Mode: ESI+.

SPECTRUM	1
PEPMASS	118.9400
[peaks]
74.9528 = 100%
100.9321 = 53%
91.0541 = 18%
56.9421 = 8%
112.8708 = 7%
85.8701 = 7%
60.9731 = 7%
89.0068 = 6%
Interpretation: Likely inorganic or metal-containing ion. tR 183 s.

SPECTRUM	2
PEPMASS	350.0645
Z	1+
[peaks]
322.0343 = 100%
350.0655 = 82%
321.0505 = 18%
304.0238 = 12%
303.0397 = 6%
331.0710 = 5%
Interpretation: Precursor loses C2H4 to 322.0343, C2H6O to 304.0238. Tentative formulas, best first: C11H16N3O8S+ 0.17. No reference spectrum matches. tR 250 s.

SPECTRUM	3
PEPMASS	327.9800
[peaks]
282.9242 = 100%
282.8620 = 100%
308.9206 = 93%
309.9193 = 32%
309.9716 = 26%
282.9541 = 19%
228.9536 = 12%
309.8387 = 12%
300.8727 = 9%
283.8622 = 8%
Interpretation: Likely inorganic or metal-containing ion. tR 310 s.

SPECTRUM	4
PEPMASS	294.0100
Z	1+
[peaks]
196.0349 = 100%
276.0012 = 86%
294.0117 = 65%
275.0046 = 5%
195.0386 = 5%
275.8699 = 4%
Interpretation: Precursor loses H2O to 276.0012, H3PO4 to 196.0349. No confident formula. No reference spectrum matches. tR 311 s.

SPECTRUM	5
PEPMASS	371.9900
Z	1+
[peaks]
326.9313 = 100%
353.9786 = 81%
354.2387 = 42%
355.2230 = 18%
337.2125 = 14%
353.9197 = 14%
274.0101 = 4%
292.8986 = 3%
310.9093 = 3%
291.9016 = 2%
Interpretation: Likely inorganic or metal-containing ion. tR 316 s.

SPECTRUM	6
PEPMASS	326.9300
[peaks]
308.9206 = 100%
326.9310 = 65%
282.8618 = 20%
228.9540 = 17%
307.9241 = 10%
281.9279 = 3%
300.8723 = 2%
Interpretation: Likely inorganic or metal-containing ion. tR 322 s.

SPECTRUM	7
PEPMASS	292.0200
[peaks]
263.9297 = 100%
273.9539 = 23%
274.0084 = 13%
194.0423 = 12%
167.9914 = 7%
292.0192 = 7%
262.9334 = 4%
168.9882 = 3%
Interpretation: Precursor loses H2O to 274.0084, H3PO4 to 194.0423. No confident formula. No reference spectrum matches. tR 322 s.

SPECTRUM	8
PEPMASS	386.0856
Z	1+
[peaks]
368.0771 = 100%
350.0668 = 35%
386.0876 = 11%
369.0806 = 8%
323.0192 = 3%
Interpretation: Precursor loses H2O to 368.0771, 2 H2O to 350.0668. No confident formula. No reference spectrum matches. tR 331 s.

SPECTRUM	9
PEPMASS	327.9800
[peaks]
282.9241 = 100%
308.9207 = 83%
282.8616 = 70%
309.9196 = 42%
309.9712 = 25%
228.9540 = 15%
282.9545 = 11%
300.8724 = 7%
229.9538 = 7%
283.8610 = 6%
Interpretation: Likely inorganic or metal-containing ion. tR 344 s.

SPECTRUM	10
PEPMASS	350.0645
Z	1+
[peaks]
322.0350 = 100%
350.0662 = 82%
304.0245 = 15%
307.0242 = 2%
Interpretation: Precursor loses C2H4 to 322.0350, C2H6O to 304.0245. Tentative formulas, best first: C19H12NO6+ 0.28. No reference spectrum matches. tR 345 s.

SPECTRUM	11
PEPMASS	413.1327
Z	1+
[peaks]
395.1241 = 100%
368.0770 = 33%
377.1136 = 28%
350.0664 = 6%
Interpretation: Precursor loses H2O to 395.1241, 2 H2O to 377.1136, C2H7N to 368.0770. Tentative formulas, best first: C21H21N2O7+ 0.50. Top candidate: [M+H]+ of C21H20N2O7. Assuming C21H21N2O7+: main product ions: 395.1241 C21H19N2O6+, 377.1136 C21H17N2O5+, 368.0770 C19H14NO7+, 350.0664 C19H12NO6+. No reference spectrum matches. tR 348 s.

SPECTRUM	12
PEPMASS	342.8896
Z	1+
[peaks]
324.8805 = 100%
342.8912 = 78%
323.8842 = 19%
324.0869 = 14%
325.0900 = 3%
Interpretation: Likely inorganic or metal-containing ion. tR 350 s.

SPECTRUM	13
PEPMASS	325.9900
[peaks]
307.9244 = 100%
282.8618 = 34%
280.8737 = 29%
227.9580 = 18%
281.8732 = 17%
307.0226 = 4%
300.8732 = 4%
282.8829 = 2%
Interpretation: Likely inorganic or metal-containing ion. tR 354 s.

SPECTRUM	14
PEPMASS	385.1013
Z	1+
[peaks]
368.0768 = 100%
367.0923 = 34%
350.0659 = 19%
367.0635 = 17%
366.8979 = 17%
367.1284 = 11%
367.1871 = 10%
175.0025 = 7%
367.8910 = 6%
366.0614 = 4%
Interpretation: Precursor loses NH3 to 368.0768, H2O to 367.0923, H2O + NH3 to 350.0659. Tentative formulas, best first: C11H21N4O9S+ 0.18. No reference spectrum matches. tR 372 s.

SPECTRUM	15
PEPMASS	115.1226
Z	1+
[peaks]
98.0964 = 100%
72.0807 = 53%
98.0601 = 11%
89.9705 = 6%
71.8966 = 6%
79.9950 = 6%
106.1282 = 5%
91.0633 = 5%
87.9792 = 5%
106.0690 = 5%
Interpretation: Best ion formula, uncertain: C6H15N2+. This spectrum alone may not be enough to confirm it. tR 378 s.
Assigned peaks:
  72.0807 C4H10N+ loss of C2H5N
  98.0964 C6H12N+ loss of NH3

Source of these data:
Source given for the study: environmental samples
Acquired on: LTQ Orbitrap Velos Pro
Material: stream water
Health: hydraulic fracturing impacted
Setting: Laurel stream
Time: day 7
Treatment: DBNPA biocide
Microcosm type: abiotic
Title: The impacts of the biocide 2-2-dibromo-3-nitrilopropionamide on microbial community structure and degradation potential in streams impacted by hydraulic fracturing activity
